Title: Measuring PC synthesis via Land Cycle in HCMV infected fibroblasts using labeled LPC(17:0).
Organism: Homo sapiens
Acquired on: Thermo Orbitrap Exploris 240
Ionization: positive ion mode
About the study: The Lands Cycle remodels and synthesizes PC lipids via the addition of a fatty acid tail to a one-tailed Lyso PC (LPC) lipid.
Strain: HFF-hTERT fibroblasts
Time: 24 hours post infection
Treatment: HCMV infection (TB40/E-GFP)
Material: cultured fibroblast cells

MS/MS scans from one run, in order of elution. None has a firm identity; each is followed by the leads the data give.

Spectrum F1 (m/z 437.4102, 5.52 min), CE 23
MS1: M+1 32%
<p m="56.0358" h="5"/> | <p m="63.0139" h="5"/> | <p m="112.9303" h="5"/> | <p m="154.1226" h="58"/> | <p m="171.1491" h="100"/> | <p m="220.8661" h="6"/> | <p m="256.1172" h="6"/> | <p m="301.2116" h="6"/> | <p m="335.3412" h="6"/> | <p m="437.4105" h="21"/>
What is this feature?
Ion formula probably C27H53N2O2+.
Annotated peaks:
m/z 154.1226 C9H16NO+
m/z 171.1491 C9H19N2O+
m/z 335.3412 C22H43N2+
m/z 437.4105 C27H53N2O2+ (precursor)

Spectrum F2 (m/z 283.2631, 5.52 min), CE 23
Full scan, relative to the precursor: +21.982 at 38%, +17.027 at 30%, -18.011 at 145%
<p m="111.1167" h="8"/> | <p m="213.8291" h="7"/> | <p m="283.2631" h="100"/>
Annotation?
Ion formula probably C18H35O2+. This ion alone may not settle the call.
Annotated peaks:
m/z 111.1167 C8H15+
m/z 283.2631 C18H35O2+ (precursor)

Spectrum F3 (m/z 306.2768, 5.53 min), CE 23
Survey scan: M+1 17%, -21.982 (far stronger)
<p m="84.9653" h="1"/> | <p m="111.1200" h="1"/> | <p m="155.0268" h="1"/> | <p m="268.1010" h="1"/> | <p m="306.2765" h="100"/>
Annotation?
The ion is C18H37NNaO+. This ion alone may not settle the call.

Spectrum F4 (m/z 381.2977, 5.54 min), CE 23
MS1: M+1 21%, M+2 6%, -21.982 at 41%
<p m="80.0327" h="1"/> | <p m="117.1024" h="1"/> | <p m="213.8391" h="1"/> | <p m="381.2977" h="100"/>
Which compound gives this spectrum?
Ion formula probably C21H42NaO4+. This ion alone may not settle the call.

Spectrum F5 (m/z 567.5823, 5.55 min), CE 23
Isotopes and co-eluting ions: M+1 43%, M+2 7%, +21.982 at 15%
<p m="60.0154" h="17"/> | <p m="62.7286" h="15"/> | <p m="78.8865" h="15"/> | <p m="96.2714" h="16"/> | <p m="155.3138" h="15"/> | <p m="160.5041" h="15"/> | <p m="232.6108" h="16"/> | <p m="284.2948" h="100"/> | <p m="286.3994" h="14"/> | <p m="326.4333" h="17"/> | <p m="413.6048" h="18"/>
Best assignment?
The ion is C36H75N2O2+. Much of the strong signal is not assigned to this ion.

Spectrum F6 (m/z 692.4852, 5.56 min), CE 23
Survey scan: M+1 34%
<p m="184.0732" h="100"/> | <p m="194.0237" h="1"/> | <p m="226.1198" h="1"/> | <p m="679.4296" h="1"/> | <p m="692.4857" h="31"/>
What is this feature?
Ion formula probably C36H71NO9P+. Class: Glycerophospholipids.
Annotated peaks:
m/z 184.0732 C5H15NO4P+
m/z 692.4857 C36H71NO9P+ (precursor)

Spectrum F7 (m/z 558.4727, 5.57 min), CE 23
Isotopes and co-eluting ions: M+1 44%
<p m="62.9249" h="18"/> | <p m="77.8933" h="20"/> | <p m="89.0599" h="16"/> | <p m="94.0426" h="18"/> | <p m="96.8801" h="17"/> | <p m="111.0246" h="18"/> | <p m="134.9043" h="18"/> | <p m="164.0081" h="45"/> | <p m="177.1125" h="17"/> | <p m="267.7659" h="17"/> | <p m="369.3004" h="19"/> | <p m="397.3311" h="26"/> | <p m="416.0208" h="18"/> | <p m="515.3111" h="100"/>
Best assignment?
Ion formula probably C32H64NO6+. Much of the strong signal is not assigned to this ion.

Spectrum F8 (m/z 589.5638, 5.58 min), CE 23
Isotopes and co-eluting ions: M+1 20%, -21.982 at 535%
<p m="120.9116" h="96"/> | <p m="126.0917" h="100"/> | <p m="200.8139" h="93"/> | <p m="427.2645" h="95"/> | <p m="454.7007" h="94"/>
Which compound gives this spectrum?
Ion formula probably C36H74N2NaO2+. This ion alone may not settle the call. Much of the strong signal is not assigned to this ion.

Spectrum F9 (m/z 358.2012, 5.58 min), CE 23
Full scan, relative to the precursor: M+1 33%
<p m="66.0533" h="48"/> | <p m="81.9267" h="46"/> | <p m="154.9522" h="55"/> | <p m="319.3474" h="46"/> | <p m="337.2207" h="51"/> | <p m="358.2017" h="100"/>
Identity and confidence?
Ion formula probably C21H28NO4+.

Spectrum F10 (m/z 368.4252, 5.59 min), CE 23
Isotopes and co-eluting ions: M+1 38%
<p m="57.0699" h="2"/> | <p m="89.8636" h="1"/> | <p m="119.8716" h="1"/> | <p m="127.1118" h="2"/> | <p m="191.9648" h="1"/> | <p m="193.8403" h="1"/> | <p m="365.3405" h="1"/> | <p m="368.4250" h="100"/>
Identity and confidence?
Ion formula probably C25H54N+. A better scan would help confirm this.

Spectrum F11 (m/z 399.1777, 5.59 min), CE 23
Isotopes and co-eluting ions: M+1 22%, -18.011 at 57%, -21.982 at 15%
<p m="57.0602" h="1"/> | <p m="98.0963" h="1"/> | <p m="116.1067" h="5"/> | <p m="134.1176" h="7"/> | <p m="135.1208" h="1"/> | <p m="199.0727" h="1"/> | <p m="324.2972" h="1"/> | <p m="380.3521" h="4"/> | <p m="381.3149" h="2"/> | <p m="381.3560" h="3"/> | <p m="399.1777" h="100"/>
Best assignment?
Not annotated.

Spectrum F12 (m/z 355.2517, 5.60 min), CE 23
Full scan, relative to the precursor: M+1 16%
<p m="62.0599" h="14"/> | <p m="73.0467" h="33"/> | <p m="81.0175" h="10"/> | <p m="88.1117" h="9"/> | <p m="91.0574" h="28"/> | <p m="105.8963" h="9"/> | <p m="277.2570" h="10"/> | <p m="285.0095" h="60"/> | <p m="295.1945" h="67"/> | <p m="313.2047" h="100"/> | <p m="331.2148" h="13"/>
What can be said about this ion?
Mass differences fit C3H6 to 313.2047.

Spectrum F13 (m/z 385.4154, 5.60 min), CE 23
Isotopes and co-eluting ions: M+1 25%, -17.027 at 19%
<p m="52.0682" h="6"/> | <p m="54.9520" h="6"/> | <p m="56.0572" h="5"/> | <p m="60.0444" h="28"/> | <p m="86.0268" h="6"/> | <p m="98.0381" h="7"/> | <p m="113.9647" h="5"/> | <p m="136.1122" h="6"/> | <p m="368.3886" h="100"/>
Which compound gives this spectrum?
Ion formula probably C24H53N2O+.
Chance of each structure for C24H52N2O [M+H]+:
N'-(3-octadecoxypropyl)propane-1,3-diamine, CCCCCCCCCCCCCCCCCCOCCCNCCCN, p=11%
2-(octadecoxymethyl)pentane-1,5-diamine, CCCCCCCCCCCCCCCCCCOCC(CN)CCCN, p=3%
none of these, p=86%
Annotated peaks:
m/z 60.0444 C2H6NO+
m/z 368.3886 C24H50NO+

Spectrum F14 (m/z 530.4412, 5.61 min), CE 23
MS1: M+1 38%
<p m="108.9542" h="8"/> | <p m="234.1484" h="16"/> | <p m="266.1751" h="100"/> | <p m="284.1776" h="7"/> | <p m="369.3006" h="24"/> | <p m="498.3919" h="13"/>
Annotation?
Ion formula probably C30H60NO6+.
Annotated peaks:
m/z 234.1484 C14H20NO2+
m/z 266.1751 C15H24NO3+
m/z 369.3006 C22H41O4+

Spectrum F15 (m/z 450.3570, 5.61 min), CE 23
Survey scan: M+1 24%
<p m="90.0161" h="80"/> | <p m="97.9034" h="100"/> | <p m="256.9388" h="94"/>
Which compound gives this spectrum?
Ion formula probably C27H48NO4+. A better scan would help confirm this.

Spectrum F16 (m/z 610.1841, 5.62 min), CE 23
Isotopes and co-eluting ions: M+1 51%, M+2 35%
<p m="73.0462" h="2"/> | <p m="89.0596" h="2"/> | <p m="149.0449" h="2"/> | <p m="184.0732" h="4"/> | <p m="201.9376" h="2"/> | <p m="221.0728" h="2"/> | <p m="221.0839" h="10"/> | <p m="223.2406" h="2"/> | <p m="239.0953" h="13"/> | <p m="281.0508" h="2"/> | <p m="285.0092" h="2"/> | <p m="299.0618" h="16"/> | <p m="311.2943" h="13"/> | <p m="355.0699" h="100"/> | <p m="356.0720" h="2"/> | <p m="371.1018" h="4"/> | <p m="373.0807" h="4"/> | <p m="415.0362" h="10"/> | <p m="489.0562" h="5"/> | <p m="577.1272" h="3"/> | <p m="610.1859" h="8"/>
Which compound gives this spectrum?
Reads as siloxane background ion.

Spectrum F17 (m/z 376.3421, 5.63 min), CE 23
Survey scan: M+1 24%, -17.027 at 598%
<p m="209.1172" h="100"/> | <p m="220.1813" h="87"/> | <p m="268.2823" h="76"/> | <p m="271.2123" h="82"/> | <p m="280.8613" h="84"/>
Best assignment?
Ion formula probably C21H46NO4+. Much of the strong signal is not assigned to this ion.

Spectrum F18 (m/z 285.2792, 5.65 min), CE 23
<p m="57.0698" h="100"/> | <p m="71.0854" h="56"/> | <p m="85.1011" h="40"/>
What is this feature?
Ion formula probably C18H37O2+. The spectrum may be mixed.
Chance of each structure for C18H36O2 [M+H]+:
stearic acid, CCCCCCCCCCCCCCCCCC(=O)O, p=15%
Palmityl acetate, CCCCCCCCCCCCCCCCOC(C)=O, p=8%
none of these, p=77%
Annotated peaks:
m/z 57.0698 C4H9+
m/z 71.0854 C5H11+
m/z 85.1011 C6H13+

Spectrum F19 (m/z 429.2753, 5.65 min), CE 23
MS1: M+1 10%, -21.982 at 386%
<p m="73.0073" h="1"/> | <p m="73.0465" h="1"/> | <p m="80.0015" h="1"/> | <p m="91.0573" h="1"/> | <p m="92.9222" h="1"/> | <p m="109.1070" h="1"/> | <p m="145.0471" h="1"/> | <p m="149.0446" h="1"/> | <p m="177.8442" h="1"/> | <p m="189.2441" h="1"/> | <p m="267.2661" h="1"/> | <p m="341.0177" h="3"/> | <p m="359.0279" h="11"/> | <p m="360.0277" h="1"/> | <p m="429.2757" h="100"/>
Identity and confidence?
Reads as siloxane background ion.
